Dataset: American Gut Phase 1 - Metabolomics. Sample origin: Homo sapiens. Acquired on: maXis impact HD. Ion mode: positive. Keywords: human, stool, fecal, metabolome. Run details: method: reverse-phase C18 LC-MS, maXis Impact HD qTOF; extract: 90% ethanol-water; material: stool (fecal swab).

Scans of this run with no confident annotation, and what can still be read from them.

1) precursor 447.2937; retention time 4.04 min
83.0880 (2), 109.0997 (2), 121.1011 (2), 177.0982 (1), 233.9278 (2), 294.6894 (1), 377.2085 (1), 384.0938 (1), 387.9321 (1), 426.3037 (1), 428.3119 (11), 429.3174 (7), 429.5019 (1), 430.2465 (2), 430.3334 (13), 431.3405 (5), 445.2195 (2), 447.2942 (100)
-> Tentative composition C21H44NaO8+. Another ion of the same compound would help confirm this.

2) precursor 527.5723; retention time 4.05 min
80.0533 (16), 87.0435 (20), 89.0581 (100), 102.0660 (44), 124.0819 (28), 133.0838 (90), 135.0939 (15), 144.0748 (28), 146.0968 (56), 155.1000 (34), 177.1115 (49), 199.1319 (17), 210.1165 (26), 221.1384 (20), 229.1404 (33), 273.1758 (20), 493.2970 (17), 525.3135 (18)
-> Low-mass fragments fit 146.0968 C10H12N+, 87.0435 C4H7O2+. No confident formula. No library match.

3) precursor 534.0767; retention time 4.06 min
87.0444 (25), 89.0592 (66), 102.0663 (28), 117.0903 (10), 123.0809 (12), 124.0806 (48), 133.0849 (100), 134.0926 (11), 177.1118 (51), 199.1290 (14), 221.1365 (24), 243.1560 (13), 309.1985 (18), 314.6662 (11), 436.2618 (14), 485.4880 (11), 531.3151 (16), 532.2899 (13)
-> Low-mass fragments fit 123.0809 C8H11O+, 89.0592 C4H9O2+, 87.0444 C4H7O2+. Possible markers: 89.0592 (polyethylene glycol unit). No confident formula. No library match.

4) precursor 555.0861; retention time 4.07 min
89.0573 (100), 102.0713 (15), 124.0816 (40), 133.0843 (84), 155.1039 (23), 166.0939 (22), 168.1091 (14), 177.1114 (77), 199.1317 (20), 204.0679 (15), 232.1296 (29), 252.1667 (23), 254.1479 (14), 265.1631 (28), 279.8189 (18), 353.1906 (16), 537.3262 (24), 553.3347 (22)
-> No confident formula. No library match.

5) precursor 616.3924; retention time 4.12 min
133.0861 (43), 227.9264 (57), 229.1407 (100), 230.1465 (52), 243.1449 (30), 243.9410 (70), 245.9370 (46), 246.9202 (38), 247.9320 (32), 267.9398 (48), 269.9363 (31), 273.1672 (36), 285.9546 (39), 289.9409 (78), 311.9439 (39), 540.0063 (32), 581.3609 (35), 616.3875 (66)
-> Tentative composition C28H58NO13+. This scan alone may not settle the call. Much of the strong signal is not assigned to this ion.

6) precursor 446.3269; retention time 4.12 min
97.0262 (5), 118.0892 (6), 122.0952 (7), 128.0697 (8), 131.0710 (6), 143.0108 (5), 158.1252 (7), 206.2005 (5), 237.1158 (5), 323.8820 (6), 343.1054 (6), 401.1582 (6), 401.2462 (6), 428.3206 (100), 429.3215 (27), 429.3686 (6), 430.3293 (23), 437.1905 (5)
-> Composition C27H44NO4+; not identified further.

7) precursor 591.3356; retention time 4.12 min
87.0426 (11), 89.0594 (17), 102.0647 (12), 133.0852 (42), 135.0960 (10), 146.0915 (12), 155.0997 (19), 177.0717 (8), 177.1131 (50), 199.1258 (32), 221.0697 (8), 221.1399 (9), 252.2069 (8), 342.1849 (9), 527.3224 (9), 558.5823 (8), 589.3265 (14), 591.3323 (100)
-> Low-mass fragments fit 146.0915 C5H12N3O2+, 89.0594 C4H9O2+. Possible markers: 89.0594 (polyethylene glycol unit). No confident formula. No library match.

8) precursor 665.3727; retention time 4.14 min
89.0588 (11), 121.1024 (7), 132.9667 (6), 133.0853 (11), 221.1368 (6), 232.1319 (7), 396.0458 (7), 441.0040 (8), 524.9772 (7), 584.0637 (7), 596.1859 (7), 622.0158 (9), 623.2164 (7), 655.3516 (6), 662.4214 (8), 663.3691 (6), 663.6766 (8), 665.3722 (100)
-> Fragment formulas: 221.1368 C10H21O5+, 133.0853 C6H13O3+, 89.0588 C4H9O2+. Tentative composition C32H57O14+.

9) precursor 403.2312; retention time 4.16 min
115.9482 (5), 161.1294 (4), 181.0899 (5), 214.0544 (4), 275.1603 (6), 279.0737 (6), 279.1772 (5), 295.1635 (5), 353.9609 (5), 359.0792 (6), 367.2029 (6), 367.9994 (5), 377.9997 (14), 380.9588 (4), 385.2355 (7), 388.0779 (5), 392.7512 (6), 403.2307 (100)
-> Tentative composition C24H35O3S+. This scan alone may not settle the call.

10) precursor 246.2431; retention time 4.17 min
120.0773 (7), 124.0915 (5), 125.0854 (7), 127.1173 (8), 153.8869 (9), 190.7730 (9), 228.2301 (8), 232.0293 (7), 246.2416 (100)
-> Tentative composition C14H32NO2+.

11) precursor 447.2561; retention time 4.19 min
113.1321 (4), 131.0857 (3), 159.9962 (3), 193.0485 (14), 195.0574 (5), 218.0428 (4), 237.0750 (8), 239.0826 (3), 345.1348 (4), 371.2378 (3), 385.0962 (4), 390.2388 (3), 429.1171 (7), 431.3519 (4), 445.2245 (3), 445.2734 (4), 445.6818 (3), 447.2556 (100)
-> Tentative composition C20H40NaO9+. Another ion of the same compound would help confirm this.

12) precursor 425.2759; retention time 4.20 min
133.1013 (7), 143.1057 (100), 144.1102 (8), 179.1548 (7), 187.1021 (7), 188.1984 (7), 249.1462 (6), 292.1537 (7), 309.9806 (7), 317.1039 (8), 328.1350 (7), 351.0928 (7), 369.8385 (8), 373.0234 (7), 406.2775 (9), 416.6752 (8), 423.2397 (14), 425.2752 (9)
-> C20H41O9+; most likely C20H40O9 as [M+H]+. No structure assigned. This scan alone may not settle the call.

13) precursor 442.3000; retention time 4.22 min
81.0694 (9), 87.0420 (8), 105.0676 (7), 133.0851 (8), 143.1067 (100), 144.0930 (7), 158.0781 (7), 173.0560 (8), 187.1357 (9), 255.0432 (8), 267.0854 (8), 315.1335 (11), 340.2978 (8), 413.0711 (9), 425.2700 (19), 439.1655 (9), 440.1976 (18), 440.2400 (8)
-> Tentatively CCCCCC(=O)OCCOCCOCCOCCOCCOCCOCCO (C20H40O9, [M+NH4]+). This scan alone may not settle the call.
Candidates for C20H40O9 [M+NH4]+, with the chance of each: CCCCCC(=O)OCCOCCOCCOCCOCCOCCOCCO 61%; none of these 39%

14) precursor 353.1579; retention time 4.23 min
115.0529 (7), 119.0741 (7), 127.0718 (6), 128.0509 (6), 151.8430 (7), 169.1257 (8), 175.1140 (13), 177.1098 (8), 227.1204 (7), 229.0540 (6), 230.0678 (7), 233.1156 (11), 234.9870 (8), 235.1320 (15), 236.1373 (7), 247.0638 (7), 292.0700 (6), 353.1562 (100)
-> Tentative composition C16H26NaO7+. This scan alone may not settle the call.

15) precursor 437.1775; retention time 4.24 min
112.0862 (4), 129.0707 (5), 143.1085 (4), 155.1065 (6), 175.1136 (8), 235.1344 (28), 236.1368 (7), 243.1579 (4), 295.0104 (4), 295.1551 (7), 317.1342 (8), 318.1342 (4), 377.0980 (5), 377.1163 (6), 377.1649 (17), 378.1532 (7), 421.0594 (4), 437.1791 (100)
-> Tentative composition C20H30NaO9+. This scan alone may not settle the call.

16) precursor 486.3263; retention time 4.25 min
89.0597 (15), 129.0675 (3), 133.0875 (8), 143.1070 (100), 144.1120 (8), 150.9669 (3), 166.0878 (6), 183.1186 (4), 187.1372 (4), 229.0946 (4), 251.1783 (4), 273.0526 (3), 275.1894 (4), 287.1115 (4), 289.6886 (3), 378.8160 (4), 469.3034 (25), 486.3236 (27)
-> Tentative composition C22H48NO10+. Another ion of the same compound would help confirm this.

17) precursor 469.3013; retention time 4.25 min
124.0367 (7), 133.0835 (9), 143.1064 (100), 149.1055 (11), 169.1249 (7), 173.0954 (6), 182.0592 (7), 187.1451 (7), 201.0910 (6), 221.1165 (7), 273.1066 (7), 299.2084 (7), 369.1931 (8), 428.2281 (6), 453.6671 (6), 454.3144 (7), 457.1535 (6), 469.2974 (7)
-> Composition C22H45O10+; not identified further. This scan alone may not settle the call.

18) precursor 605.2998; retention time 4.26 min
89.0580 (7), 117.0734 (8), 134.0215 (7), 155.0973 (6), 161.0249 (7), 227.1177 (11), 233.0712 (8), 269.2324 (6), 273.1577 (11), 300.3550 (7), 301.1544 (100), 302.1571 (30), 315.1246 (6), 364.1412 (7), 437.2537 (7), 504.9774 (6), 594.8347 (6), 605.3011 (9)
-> Tentative composition C33H41N4O7+. This scan alone may not settle the call.

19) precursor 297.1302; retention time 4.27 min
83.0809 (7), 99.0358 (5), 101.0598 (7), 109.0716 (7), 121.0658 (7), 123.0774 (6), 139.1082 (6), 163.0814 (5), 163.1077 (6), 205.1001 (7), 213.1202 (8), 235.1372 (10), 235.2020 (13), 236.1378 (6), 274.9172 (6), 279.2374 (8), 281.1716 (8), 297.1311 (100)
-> Composition C13H22NaO6+; not identified further. This scan alone may not settle the call.

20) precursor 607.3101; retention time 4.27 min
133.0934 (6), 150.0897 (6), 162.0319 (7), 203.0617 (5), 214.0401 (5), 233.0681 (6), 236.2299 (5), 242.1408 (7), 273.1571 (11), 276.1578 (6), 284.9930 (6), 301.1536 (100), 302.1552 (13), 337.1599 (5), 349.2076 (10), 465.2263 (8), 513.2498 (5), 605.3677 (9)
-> C33H43N4O7+; most likely C33H42N4O7 as [M+H]+. No structure assigned. Likely class: Tetrapyrroles and derivatives. This scan alone may not settle the call.

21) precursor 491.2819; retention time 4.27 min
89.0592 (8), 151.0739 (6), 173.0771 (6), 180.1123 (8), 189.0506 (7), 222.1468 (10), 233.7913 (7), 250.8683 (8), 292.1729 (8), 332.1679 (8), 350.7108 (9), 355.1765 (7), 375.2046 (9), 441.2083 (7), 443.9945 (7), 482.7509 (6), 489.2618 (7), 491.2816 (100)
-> Tentative composition C22H44NaO10+. Another ion of the same compound would help confirm this.

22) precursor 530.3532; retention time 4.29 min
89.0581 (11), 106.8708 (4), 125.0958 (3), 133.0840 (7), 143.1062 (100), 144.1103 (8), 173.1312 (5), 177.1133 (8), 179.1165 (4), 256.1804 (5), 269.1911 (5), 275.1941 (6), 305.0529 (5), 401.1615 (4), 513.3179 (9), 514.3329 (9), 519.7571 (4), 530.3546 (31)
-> Tentative composition C24H52NO11+.

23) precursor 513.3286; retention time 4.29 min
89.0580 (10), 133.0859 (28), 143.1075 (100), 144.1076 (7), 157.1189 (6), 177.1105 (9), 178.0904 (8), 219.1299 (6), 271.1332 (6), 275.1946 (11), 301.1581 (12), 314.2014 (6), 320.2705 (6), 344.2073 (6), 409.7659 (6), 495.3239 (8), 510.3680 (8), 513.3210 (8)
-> Tentative composition C24H49O11+. This scan alone may not settle the call.

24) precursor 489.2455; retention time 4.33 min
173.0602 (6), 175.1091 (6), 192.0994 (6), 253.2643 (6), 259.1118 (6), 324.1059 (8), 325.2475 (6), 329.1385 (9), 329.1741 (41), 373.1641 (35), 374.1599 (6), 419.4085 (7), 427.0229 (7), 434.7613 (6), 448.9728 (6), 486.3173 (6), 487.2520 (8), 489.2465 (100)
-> Tentative composition C25H38NaO8+. This scan alone may not settle the call.

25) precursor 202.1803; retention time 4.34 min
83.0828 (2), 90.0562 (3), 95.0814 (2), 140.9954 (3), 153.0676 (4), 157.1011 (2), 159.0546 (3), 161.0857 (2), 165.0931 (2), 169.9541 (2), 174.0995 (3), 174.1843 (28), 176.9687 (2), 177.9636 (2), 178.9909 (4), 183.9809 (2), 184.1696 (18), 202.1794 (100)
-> Mass differences fit H2O to 184.1696, CO to 174.1843. C11H24NO2+; most likely C11H23NO2 as [M+H]+. No structure assigned. This scan alone may not settle the call.
Candidates for C11H23NO2 [M+H]+, with the chance of each: CCCCCCCCN(C=O)CCO (in silico) 16%; none of these 84%
